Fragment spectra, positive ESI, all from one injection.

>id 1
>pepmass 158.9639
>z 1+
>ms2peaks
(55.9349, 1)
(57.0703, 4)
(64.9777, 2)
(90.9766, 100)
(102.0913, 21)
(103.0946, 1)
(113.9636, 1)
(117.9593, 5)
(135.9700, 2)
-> Reads as inorganic or metal-containing ion. Confidence 0.80. RT = 475 s

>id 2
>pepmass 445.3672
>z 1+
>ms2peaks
(57.0703, 3)
(67.0545, 3)
(81.0700, 3)
(81.8895, 2)
(90.9765, 2)
(95.0856, 9) "C7H11+"
(109.1013, 4) "C8H13+"
(123.1169, 3)
(149.0958, 17) "C10H13O+"
(150.0998, 9)
(165.0911, 100) "C10H13O2+"
(166.0943, 5)
(244.1136, 2)
(311.1471, 3)
(374.9487, 2)
(416.3212, 3)
-> Ion C29H49O3+, likely [M+H]+ of C29H48O3; structure open. Class: Prenol lipids. Confidence 0.78. RT = 465 s.
Possible structures for C29H48O3 [M+H]+ (probability): Cc1c(C)c2c(c(C)c1O)CC(=O)C(C)(CCCC(C)CCCC(C)CCCC(C)C)O2: 0.06; Cc1c(C)c2c(c(C)c1O)CCC(C)(CCCC(C)CCCC(C)CCCC(C)C=O)O2 (in silico): 0.03; Cc1c(C)c2c(c(C)c1O)CCC(C)(C(=O)CCC(C)CCCC(C)CCCC(C)C)O2 (in silico): 0.03; not listed: 0.88

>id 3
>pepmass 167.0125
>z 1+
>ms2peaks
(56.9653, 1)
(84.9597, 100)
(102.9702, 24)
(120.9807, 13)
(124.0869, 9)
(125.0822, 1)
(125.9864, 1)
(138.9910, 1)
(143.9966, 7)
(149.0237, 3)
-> Reads as inorganic or metal-containing ion. Confidence 0.80. RT = 468 s

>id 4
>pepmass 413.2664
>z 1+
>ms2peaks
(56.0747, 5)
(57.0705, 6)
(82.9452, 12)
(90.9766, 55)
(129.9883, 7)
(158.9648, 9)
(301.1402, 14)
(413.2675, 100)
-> Ion formula probably C24H38NaO4+. RT = 480 s

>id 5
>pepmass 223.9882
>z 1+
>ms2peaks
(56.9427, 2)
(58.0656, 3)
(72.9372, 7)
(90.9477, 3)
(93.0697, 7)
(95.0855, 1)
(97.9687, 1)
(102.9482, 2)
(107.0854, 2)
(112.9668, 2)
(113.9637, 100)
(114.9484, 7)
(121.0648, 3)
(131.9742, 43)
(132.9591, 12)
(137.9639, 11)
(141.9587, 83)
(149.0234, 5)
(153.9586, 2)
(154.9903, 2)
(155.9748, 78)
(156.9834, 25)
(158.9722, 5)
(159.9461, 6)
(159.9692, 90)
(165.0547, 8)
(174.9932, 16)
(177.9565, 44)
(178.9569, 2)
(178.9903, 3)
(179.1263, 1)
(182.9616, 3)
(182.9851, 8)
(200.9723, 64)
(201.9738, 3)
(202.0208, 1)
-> Reads as inorganic or metal-containing ion. Confidence 0.80. RT = 474 s

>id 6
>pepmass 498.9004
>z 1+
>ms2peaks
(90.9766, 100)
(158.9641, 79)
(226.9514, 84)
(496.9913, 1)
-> Reads as salt cluster ion (C7H3O10F6Na6+). Confidence 0.96. RT = 471 s

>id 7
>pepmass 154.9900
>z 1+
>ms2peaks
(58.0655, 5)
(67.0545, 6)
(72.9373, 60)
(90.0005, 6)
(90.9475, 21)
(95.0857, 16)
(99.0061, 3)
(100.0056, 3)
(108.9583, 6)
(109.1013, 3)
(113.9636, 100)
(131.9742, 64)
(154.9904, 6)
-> Reads as inorganic or metal-containing ion. Confidence 0.80. RT = 475 s

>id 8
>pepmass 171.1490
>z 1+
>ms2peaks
(55.0547, 2)
(60.0450, 1)
(62.0160, 1)
(62.9820, 7)
(72.0446, 43) "C3H6NO+ (loss of C6H13N)"
(83.0856, 11) "C6H11+ (loss of C3H8N2O)"
(87.0443, 1)
(88.9525, 3)
(89.0710, 70) "C3H9N2O+ (loss of C6H10)"
(93.0697, 2)
(107.0856, 2)
(107.1231, 1)
(109.0741, 1)
(119.0854, 2)
(130.0610, 1)
(130.9663, 2)
(137.0961, 8)
(140.0528, 1)
(148.9769, 6)
(154.1224, 23) "C9H16NO+ (loss of NH3)"
(171.1491, 100) "precursor"
-> Ion C9H19N2O+, likely [M+H]+ of C9H18N2O; structure open. Confidence 0.87. RT = 467 s.
Possible structures for C9H18N2O [M+H]+ (probability): 3-Cyclohexyl-1,1-dimethylurea, CN(C)C(=O)NC1CCCCC1: 0.27; not listed: 0.73

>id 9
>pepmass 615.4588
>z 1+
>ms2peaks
(59.0497, 7) "C3H7O+"
(80.9481, 8)
(83.0857, 7) "C6H11+"
(89.0599, 25)
(90.9767, 7)
(129.9879, 8)
(133.0859, 6)
(216.9234, 7)
(279.1555, 8) "C14H24NaO4+"
(378.0125, 5)
(615.4583, 100) "precursor"
-> Ion formula probably C36H64NaO6+. Confidence 0.68. RT = 489 s

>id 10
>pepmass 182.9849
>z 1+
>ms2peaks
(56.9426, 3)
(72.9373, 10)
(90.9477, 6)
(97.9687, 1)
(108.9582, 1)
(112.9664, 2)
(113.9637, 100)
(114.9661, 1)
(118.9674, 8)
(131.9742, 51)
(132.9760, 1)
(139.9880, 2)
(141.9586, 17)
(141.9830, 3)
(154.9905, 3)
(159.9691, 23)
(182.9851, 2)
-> Reads as inorganic or metal-containing ion. Confidence 0.80. RT = 483 s

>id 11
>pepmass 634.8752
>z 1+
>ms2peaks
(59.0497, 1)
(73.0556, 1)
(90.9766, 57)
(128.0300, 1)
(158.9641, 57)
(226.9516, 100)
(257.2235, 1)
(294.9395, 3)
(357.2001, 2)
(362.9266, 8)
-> Reads as inorganic or metal-containing ion. Confidence 0.80. RT = 472 s

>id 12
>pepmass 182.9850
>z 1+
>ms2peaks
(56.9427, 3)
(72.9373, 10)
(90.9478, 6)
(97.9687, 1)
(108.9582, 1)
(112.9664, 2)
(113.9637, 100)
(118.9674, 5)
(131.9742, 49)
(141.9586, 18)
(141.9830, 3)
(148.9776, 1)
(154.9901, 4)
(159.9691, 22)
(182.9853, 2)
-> Reads as inorganic or metal-containing ion. Confidence 0.80. RT = 465 s

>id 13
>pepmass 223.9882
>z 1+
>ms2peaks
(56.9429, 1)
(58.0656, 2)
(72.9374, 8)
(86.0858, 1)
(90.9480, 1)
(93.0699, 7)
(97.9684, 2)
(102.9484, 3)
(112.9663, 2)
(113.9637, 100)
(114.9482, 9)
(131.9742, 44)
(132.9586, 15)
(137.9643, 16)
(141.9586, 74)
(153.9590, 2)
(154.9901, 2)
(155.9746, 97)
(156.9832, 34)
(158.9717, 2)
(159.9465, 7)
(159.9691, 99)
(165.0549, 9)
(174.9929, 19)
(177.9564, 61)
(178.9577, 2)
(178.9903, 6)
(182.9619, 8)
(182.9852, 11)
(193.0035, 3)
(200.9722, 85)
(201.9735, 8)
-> Reads as inorganic or metal-containing ion. Confidence 0.80. RT = 490 s

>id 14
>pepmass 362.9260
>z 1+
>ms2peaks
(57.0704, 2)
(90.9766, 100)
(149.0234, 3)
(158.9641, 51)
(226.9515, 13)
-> Reads as salt cluster ion (C5H5O10Na6+). Confidence 0.94. RT = 481 s

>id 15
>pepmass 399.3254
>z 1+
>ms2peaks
(55.0548, 5) "C4H7+"
(57.0703, 22) "C4H9+"
(69.0702, 14) "C5H9+"
(71.0858, 26) "C5H11+"
(81.0700, 18) "C6H9+"
(83.0855, 7) "C6H11+"
(85.1014, 8) "C6H13+"
(93.0698, 6) "C7H9+"
(95.0854, 27) "C7H11+"
(97.0647, 5) "C6H9O+"
(97.1012, 4) "C7H13+"
(101.0594, 15) "C5H9O2+"
(101.0960, 4) "C6H13O+"
(105.0701, 5) "C8H9+"
(107.0855, 8) "C8H11+"
(109.1012, 16) "C8H13+"
(111.0444, 13) "C6H7O2+"
(119.0857, 6) "C9H11+"
(121.1011, 14) "C9H13+"
(123.1163, 6) "C9H15+"
(129.0546, 27)
(133.1011, 5) "C10H13+"
(135.0442, 4) "C8H7O2+"
(135.1170, 13) "C10H15+"
(137.1326, 5) "C10H17+"
(147.0652, 18)
(149.1325, 8) "C11H17+"
(161.0954, 5) "C11H13O+"
(161.1324, 8) "C12H17+"
(175.1483, 5) "C13H19+"
(189.1636, 4) "C14H21+"
(199.0727, 16)
(245.2262, 7) "C18H29+"
(299.1616, 6)
(381.3157, 18) "C27H41O+ (loss of H2O)"
(399.3256, 100) "precursor"
-> Composition C27H43O2+; not identified further. Confidence 1.00. RT = 462 s.
Possible structures (probability): Calcitriol, C=C1C(=CC=C2CCCC3(C)C2CCC3C(C)CCCC(C)(C)O)CC(O)CC1O as [M+H-H2O]+: 0.26; CC(C)CCCC(C)C1CCC2C3CC(=O)C4CC(=O)C=CC4(C)C3CCC12C as [M+H]+: 0.14; 9,10-seco-5,7,10(19),22-cholestatetraene-1,3-diol, C=C1C(=CC=C2CCCC3(C)C2CCC3C(C)C=CCC(C)C)CC(O)CC1O as [M+H]+: 0.07; CC(C)C(C)C=CC(C)C1CCC2C(=CC=C3CC(O)CCC3=O)CCCC21C as [M+H]+: 0.06; C=C1CCC(O)C(O)C1=CC=C1CCCC2(C)C1CCC2C(C)CCCC(C)(C)O as [M+H-H2O]+: 0.05; not listed: 0.42

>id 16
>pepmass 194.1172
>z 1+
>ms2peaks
(58.0656, 17) "C3H8N+"
(59.0497, 1)
(59.0734, 1)
(89.0600, 1)
(107.0490, 2) "C7H7O+ (loss of C4H9NO)"
(111.9681, 2)
(135.0441, 50) "C8H7O2+ (loss of C3H9N)"
(136.0473, 2)
(138.0661, 2)
(149.0599, 1)
(154.1226, 12)
(194.1175, 100) "precursor"
-> Tentatively (4-carboxyphenyl)methyl-trimethylazanium, C[N+](C)(C)Cc1ccc(C(=O)O)cc1 (C11H16NO2, [M]+). Confidence 0.56. RT = 470 s.
Possible structures for C11H16NO2 [M]+ (probability): (4-carboxyphenyl)methyl-trimethylazanium, C[N+](C)(C)Cc1ccc(C(=O)O)cc1: 0.56; (3-carboxyphenyl)methyl-trimethylazanium, C[N+](C)(C)Cc1cccc(C(=O)O)c1: 0.06; not listed: 0.38

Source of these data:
Organism or sample type: Homo sapiens
Acquired on: Q Exactive
Study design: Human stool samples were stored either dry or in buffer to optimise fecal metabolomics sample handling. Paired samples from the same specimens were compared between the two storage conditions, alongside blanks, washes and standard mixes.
Method: C18 RP UHPLC positive, Q Exactive
Material: stool
Treatment: stored dry (no buffer)
Dataset: Neurogerm Core buffer-stored samples.
Repository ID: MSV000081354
